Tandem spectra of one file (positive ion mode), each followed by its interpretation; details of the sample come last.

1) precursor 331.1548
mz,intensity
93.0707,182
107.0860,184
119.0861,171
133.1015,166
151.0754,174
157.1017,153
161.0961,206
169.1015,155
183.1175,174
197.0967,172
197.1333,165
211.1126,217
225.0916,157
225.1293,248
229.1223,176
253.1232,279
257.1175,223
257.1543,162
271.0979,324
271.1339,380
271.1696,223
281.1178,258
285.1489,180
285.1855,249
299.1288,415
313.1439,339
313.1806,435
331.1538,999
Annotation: Composition C19H23O5+; not identified further. Retention 4.7 min.
Peaks: 331.1538 precursor | 313.1439 C19H21O4+ | 299.1288 C18H19O4+ | 285.1489 C18H21O3+ | 281.1178 C18H17O3+ | 271.1339 C17H19O3+ | 271.0979 C16H15O4+ | 257.1543 C17H21O2+ | 257.1175 C16H17O3+ | 253.1232 C17H17O2+ | 229.1223 C15H17O2+ | 225.1293 C16H17O+ | 225.0916 C15H13O2+ | 211.1126 C15H15O+ | 197.1333 C15H17+ | 197.0967 C14H13O+ | 183.1175 C14H15+ | 169.1015 C13H13+ | 161.0961 C11H13O+ | 157.1017 C12H13+ | 151.0754 C9H11O2+ | 133.1015 C10H13+ | 119.0861 C9H11+ | 107.0860 C8H11+ | 93.0707 C7H9+
Possible structures (probability): Gibberellin A4&A7, C=C1CC23CC1CCC2C12C=CC(O)C(C)(C(=O)O1)C2C3C(=O)O as [M+H]+, p=6% | COC(=O)C1C2C3(CCC(O)C2(C)C(=O)O3)C2CCC3CC12CC3=O as [M+H-H2O]+, p=4% | COC(=O)C1C2C(=CC=CC2(C)C(=O)O)C2CCC3CC21CC3=O as [M+H]+, p=4% | other, p=86%

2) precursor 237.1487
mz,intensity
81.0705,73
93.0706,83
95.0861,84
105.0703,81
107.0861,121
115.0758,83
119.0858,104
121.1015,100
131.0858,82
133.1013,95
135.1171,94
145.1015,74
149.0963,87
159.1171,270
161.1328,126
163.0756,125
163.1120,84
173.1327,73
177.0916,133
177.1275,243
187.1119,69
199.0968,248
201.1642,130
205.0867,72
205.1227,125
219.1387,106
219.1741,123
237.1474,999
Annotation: Neutral losses: H2O to 219.1387, CH4O to 205.1227, C2H4O2 to 177.1275, CH2O2 + H2O to 173.1327. By mass alone: 173.1327 C13H17+, 161.1328 C12H17+, 159.1171 C12H15+, 145.1015 C11H13+, 135.1171 C10H15+, 133.1013 C10H13+, 131.0858 C10H11+, 121.1015 C9H13+, 119.0858 C9H11+, 107.0861 C8H11+, 105.0703 C8H9+, 95.0861 C7H11+, 93.0706 C7H9+, 81.0705 C6H9+. Retention 4.7 min.

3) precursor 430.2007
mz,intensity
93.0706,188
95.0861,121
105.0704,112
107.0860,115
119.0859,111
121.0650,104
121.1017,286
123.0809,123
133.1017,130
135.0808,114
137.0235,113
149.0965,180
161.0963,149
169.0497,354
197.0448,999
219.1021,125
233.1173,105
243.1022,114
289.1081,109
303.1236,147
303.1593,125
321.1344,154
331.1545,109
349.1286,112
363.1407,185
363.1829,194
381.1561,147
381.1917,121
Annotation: Likely calcium adduct ion: CaC15H38N2O7S+. Retention 4.8 min.

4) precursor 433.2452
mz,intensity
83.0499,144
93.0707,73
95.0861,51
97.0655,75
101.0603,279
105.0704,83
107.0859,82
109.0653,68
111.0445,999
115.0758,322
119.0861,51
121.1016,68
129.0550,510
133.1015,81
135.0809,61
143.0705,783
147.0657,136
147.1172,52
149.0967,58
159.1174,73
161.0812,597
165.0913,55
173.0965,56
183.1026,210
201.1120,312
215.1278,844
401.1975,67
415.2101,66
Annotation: C21H37O9+; most likely C21H36O9 as [M+H]+. No structure assigned. Retention 4.9 min.
Peaks: 215.1278 C11H19O4+ | 201.1120 C10H17O4+ | 183.1026 C10H15O3+ | 173.0965 C12H13O+ | 165.0913 C10H13O2+ | 161.0812 C7H13O4+ | 159.1174 C12H15+ | 149.0967 C10H13O+ | 147.1172 C11H15+ | 147.0657 C6H11O4+ | 143.0705 C7H11O3+ | 135.0809 C9H11O+ | 133.1015 C10H13+ | 129.0550 C6H9O3+ | 121.1016 C9H13+ | 119.0861 C9H11+ | 115.0758 C6H11O2+ | 111.0445 C6H7O2+ | 109.0653 C7H9O+ | 107.0859 C8H11+ | 105.0704 C8H9+ | 101.0603 C5H9O2+ | 97.0655 C6H9O+ | 95.0861 C7H11+ | 93.0707 C7H9+ | 83.0499 C5H7O+

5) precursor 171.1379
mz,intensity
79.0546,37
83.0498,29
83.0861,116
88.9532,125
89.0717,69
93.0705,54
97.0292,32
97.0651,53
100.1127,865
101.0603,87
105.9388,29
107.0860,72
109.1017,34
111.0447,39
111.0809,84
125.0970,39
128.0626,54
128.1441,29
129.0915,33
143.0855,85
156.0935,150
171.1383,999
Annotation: C10H19O2+; most likely C10H18O2 as [M+H]+. No structure assigned. Retention 4.9 min.

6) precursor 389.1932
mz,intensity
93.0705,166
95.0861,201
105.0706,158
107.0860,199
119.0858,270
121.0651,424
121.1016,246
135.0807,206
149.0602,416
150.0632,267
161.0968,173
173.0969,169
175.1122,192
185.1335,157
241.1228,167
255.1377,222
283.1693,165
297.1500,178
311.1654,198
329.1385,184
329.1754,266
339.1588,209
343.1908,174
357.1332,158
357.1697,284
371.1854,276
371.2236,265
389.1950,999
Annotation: Tentative composition C20H30NaO6+. Retention 4.9 min.
Peaks: 389.1950 precursor | 371.1854 C20H28NaO5+ | 357.1697 C19H26NaO5+ | 343.1908 C19H28NaO4+ | 329.1385 C17H22NaO5+ | 311.1654 C20H23O3+ | 297.1500 C19H21O3+ | 185.1335 C14H17+ | 175.1122 C12H15O+ | 173.0969 C12H13O+ | 161.0968 C11H13O+ | 149.0602 C9H9O2+ | 135.0807 C9H11O+ | 121.1016 C9H13+ | 121.0651 C8H9O+ | 119.0858 C9H11+ | 107.0860 C8H11+ | 105.0706 C8H9+ | 95.0861 C7H11+ | 93.0705 C7H9+

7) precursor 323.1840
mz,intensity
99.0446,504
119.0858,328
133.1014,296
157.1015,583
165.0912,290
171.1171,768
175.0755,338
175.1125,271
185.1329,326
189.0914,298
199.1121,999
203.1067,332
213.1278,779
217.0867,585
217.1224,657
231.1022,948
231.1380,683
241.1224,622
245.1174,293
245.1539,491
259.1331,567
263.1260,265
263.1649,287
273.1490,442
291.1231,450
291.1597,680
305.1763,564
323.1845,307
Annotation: C18H27O5+; most likely C18H26O5 as [M+H]+. No structure assigned. Retention 4.9 min.
Peaks: 323.1845 precursor | 305.1763 C18H25O4+ | 291.1597 C17H23O4+ | 273.1490 C17H21O3+ | 263.1649 C16H23O3+ | 259.1331 C16H19O3+ | 245.1539 C16H21O2+ | 245.1174 C15H17O3+ | 241.1224 C16H17O2+ | 231.1380 C15H19O2+ | 217.1224 C14H17O2+ | 213.1278 C15H17O+ | 203.1067 C13H15O2+ | 189.0914 C12H13O2+ | 185.1329 C14H17+ | 175.1125 C12H15O+ | 175.0755 C11H11O2+ | 171.1171 C13H15+ | 165.0912 C10H13O2+ | 157.1015 C12H13+ | 133.1014 C10H13+ | 119.0858 C9H11+ | 99.0446 C5H7O2+

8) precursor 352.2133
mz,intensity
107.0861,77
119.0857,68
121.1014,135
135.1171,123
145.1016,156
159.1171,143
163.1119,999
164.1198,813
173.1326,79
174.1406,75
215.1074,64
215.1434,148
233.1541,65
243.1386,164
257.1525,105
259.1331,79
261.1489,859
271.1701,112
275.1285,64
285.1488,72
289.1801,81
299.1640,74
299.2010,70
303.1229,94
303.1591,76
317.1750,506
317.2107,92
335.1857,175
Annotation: Likely calcium adduct ion: CaC15H36O6+. Retention 4.9 min.

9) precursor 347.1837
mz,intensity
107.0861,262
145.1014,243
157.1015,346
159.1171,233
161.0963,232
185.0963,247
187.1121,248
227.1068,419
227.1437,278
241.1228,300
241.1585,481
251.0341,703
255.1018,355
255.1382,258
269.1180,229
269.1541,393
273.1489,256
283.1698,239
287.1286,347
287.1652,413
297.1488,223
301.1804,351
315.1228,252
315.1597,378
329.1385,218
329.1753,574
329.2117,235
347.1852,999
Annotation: Composition C20H27O5+; not identified further. Retention 4.9 min.
Peaks: 347.1852 precursor | 329.1753 C20H25O4+ | 315.1597 C19H23O4+ | 301.1804 C19H25O3+ | 297.1488 C19H21O3+ | 287.1652 C18H23O3+ | 287.1286 C17H19O4+ | 283.1698 C19H23O2+ | 273.1489 C17H21O3+ | 269.1541 C18H21O2+ | 269.1180 C17H17O3+ | 255.1382 C17H19O2+ | 241.1585 C17H21O+ | 241.1228 C16H17O2+ | 227.1437 C16H19O+ | 227.1068 C15H15O2+ | 187.1121 C13H15O+ | 185.0963 C13H13O+ | 161.0963 C11H13O+ | 159.1171 C12H15+ | 157.1015 C12H13+ | 145.1014 C11H13+ | 107.0861 C8H11+

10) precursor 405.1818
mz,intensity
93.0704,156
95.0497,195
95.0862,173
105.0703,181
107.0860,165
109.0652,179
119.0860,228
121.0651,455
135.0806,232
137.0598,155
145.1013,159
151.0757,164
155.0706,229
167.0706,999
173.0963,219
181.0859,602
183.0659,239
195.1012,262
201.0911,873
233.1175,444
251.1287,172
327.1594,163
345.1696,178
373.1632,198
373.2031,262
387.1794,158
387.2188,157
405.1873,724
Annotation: By mass alone: 145.1013 C11H13+, 119.0860 C9H11+, 107.0860 C8H11+, 105.0703 C8H9+, 95.0862 C7H11+, 95.0497 C6H7O+, 93.0704 C7H9+. Tentative formulas, best first: C24H25N2O4+ (score 0.28, explains 83%); C21H26FN2O5+ (score 0.12, explains 86%). Retention 5.0 min.

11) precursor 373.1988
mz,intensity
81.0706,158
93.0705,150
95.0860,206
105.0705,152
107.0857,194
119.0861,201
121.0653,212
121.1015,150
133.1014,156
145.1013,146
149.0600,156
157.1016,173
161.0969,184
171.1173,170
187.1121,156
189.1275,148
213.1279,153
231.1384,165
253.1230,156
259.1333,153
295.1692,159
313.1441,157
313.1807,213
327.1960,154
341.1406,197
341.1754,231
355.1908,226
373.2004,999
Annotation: C20H30NaO5+; most likely C20H30O5 as [M+Na]+. No structure assigned. Retention 5.0 min.
Peaks: 373.2004 precursor | 355.1908 C20H28NaO4+ | 341.1754 C19H26NaO4+ | 327.1960 C19H28NaO3+ | 313.1807 C20H25O3+ | 313.1441 C17H22NaO4+ | 259.1333 C16H19O3+ | 253.1230 C17H17O2+ | 231.1384 C15H19O2+ | 213.1279 C15H17O+ | 189.1275 C13H17O+ | 187.1121 C13H15O+ | 171.1173 C13H15+ | 161.0969 C11H13O+ | 157.1016 C12H13+ | 149.0600 C9H9O2+ | 145.1013 C11H13+ | 133.1014 C10H13+ | 121.1015 C9H13+ | 121.0653 C8H9O+ | 119.0861 C9H11+ | 107.0857 C8H11+ | 105.0705 C8H9+ | 95.0860 C7H11+ | 93.0705 C7H9+ | 81.0706 C6H9+
Possible structures for C20H30O5 [M+Na]+ (probability): Andrographolide, C=C1CCC2C(C)(CO)C(O)CCC2(C)C1CC=C1C(=O)OCC1O, p=12% | Plicatilisin D, CC(C)C1C(O)C(=O)C2(O)C3OCC4=C3C(C)(CCC4O)CCC12C, p=4% | other, p=84%

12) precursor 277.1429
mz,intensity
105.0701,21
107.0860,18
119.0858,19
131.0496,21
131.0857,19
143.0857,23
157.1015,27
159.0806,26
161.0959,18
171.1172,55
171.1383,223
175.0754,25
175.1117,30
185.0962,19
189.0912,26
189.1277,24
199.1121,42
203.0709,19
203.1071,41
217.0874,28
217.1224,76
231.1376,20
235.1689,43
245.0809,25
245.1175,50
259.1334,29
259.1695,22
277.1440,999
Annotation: Composition C16H21O4+; not identified further. Retention 5.0 min.
Peaks: 277.1440 precursor | 259.1334 C16H19O3+ | 245.1175 C15H17O3+ | 217.1224 C14H17O2+ | 217.0874 C13H13O3+ | 203.1071 C13H15O2+ | 203.0709 C12H11O3+ | 199.1121 C14H15O+ | 189.1277 C13H17O+ | 189.0912 C12H13O2+ | 185.0962 C13H13O+ | 175.1117 C12H15O+ | 175.0754 C11H11O2+ | 171.1172 C13H15+ | 161.0959 C11H13O+ | 159.0806 C11H11O+ | 157.1015 C12H13+ | 143.0857 C11H11+ | 131.0857 C10H11+ | 131.0496 C9H7O+ | 119.0858 C9H11+ | 107.0860 C8H11+ | 105.0701 C8H9+

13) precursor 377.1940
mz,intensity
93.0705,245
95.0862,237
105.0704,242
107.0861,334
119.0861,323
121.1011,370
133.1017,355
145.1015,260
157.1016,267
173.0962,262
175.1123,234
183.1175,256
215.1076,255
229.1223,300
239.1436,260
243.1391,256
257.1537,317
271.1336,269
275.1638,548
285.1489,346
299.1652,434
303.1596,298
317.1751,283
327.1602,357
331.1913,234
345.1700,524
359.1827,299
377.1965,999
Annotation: C21H29O6+; most likely C21H28O6 as [M+H]+. No structure assigned. Class: Prenol lipids. Retention 5.0 min.
Peaks: 377.1965 precursor | 345.1700 C20H25O5+ | 331.1913 C20H27O4+ | 327.1602 C20H23O4+ | 317.1751 C19H25O4+ | 303.1596 C18H23O4+ | 299.1652 C19H23O3+ | 285.1489 C18H21O3+ | 275.1638 C17H23O3+ | 271.1336 C17H19O3+ | 257.1537 C17H21O2+ | 243.1391 C16H19O2+ | 239.1436 C17H19O+ | 229.1223 C15H17O2+ | 215.1076 C14H15O2+ | 183.1175 C14H15+ | 175.1123 C12H15O+ | 173.0962 C12H13O+ | 157.1016 C12H13+ | 145.1015 C11H13+ | 133.1017 C10H13+ | 121.1011 C9H13+ | 119.0861 C9H11+ | 107.0861 C8H11+ | 105.0704 C8H9+ | 95.0862 C7H11+ | 93.0705 C7H9+

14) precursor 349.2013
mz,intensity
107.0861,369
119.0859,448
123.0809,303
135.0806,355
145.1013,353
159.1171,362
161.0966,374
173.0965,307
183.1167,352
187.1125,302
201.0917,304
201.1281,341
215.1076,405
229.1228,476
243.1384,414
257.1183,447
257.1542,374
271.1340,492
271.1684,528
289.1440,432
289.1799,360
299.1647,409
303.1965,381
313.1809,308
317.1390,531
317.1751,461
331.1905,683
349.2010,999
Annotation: C20H29O5+; most likely C20H28O5 as [M+H]+. No structure assigned. Retention 5.0 min.
Peaks: 349.2010 precursor | 331.1905 C20H27O4+ | 317.1751 C19H25O4+ | 313.1809 C20H25O3+ | 303.1965 C19H27O3+ | 299.1647 C19H23O3+ | 289.1799 C18H25O3+ | 289.1440 C17H21O4+ | 271.1340 C17H19O3+ | 257.1542 C17H21O2+ | 243.1384 C16H19O2+ | 229.1228 C15H17O2+ | 215.1076 C14H15O2+ | 201.1281 C14H17O+ | 201.0917 C13H13O2+ | 187.1125 C13H15O+ | 183.1167 C14H15+ | 173.0965 C12H13O+ | 161.0966 C11H13O+ | 159.1171 C12H15+ | 145.1013 C11H13+ | 135.0806 C9H11O+ | 123.0809 C8H11O+ | 119.0859 C9H11+ | 107.0861 C8H11+

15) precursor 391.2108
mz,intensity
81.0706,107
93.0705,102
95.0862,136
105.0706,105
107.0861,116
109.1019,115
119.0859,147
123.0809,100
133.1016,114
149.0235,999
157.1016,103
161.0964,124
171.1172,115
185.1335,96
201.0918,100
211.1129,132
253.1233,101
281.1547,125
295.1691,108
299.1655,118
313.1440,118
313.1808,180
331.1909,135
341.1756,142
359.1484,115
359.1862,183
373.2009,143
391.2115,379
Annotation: C22H31O6+; most likely C22H30O6 as [M+H]+. No structure assigned. Retention 5.0 min.
Peaks: 391.2115 precursor | 373.2009 C22H29O5+ | 359.1862 C21H27O5+ | 341.1756 C21H25O4+ | 331.1909 C20H27O4+ | 313.1808 C20H25O3+ | 313.1440 C19H21O4+ | 299.1655 C19H23O3+ | 295.1691 C20H23O2+ | 281.1547 C19H21O2+ | 211.1129 C15H15O+ | 201.0918 C13H13O2+ | 185.1335 C14H17+ | 171.1172 C13H15+ | 161.0964 C11H13O+ | 157.1016 C12H13+ | 149.0235 C8H5O3+ | 133.1016 C10H13+ | 123.0809 C8H11O+ | 119.0859 C9H11+ | 109.1019 C8H13+ | 107.0861 C8H11+ | 105.0706 C8H9+ | 95.0862 C7H11+ | 93.0705 C7H9+ | 81.0706 C6H9+

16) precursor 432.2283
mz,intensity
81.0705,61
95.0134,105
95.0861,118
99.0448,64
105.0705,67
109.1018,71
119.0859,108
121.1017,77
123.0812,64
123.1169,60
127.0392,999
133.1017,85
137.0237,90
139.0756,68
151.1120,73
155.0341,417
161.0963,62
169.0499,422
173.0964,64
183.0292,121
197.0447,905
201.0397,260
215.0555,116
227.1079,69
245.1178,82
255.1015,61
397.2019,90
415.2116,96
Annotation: By mass alone: 133.1017 C10H13+, 123.1169 C9H15+, 123.0812 C8H11O+, 121.1017 C9H13+, 119.0859 C9H11+, 109.1018 C8H13+, 105.0705 C8H9+, 99.0448 C5H7O2+, 95.0861 C7H11+, 95.0134 C5H3O2+, 81.0705 C6H9+. Retention 5.0 min.

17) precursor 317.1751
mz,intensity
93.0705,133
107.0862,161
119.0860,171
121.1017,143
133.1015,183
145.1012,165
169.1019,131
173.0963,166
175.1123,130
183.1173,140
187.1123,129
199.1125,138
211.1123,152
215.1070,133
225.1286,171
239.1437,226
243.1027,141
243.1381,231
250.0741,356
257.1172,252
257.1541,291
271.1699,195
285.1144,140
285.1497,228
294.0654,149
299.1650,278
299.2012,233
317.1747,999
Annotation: Composition C19H25O4+; not identified further. Retention 5.0 min.
Peaks: 317.1747 precursor | 299.1650 C19H23O3+ | 285.1497 C18H21O3+ | 271.1699 C18H23O2+ | 257.1541 C17H21O2+ | 257.1172 C16H17O3+ | 243.1381 C16H19O2+ | 243.1027 C15H15O3+ | 239.1437 C17H19O+ | 225.1286 C16H17O+ | 215.1070 C14H15O2+ | 211.1123 C15H15O+ | 199.1125 C14H15O+ | 187.1123 C13H15O+ | 183.1173 C14H15+ | 175.1123 C12H15O+ | 173.0963 C12H13O+ | 169.1019 C13H13+ | 145.1012 C11H13+ | 133.1015 C10H13+ | 121.1017 C9H13+ | 119.0860 C9H11+ | 107.0862 C8H11+ | 93.0705 C7H9+

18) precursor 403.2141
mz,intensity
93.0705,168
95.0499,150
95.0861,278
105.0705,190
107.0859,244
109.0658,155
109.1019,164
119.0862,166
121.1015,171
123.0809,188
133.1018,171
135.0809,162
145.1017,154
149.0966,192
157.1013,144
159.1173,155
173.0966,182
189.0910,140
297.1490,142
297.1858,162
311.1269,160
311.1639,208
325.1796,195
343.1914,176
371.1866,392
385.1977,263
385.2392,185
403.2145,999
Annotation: Composition C23H31O6+; not identified further. A better scan would help confirm this. Retention 5.0 min.
Peaks: 403.2145 precursor | 371.1866 C22H27O5+ | 343.1914 C21H27O4+ | 325.1796 C21H25O3+ | 311.1639 C20H23O3+ | 297.1858 C20H25O2+ | 297.1490 C19H21O3+ | 189.0910 C12H13O2+ | 173.0966 C12H13O+ | 159.1173 C12H15+ | 157.1013 C12H13+ | 149.0966 C10H13O+ | 145.1017 C11H13+ | 135.0809 C9H11O+ | 133.1018 C10H13+ | 123.0809 C8H11O+ | 121.1015 C9H13+ | 119.0862 C9H11+ | 109.1019 C8H13+ | 109.0658 C7H9O+ | 107.0859 C8H11+ | 105.0705 C8H9+ | 95.0861 C7H11+ | 95.0499 C6H7O+ | 93.0705 C7H9+

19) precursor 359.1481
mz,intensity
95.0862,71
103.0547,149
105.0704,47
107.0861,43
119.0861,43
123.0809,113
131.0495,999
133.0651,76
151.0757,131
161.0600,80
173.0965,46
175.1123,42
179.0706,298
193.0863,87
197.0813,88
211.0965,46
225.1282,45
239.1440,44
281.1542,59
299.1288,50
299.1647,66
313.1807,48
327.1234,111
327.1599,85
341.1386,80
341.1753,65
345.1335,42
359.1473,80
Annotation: C20H23O6+; most likely C20H22O6 as [M+H]+. No structure assigned. Retention 5.1 min.
Peaks: 359.1473 precursor | 345.1335 C19H21O6+ | 341.1386 C20H21O5+ | 327.1234 C19H19O5+ | 299.1288 C18H19O4+ | 281.1542 C19H21O2+ | 239.1440 C17H19O+ | 225.1282 C16H17O+ | 211.0965 C11H15O4+ | 197.0813 C10H13O4+ | 193.0863 C11H13O3+ | 179.0706 C10H11O3+ | 175.1123 C12H15O+ | 173.0965 C12H13O+ | 161.0600 C10H9O2+ | 151.0757 C9H11O2+ | 133.0651 C9H9O+ | 131.0495 C9H7O+ | 123.0809 C8H11O+ | 119.0861 C9H11+ | 107.0861 C8H11+ | 105.0704 C8H9+ | 103.0547 C8H7+ | 95.0862 C7H11+

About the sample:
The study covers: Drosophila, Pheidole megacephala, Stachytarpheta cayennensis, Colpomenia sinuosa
Instrument: Q Exactive
This injection: extract: methanol (100%); latitude and longitude as deposited: 21.62 N, 158.02 W; method: C18 reverse phase, positive mode, Q Exactive; material: seawater dissolved organic matter
Dataset: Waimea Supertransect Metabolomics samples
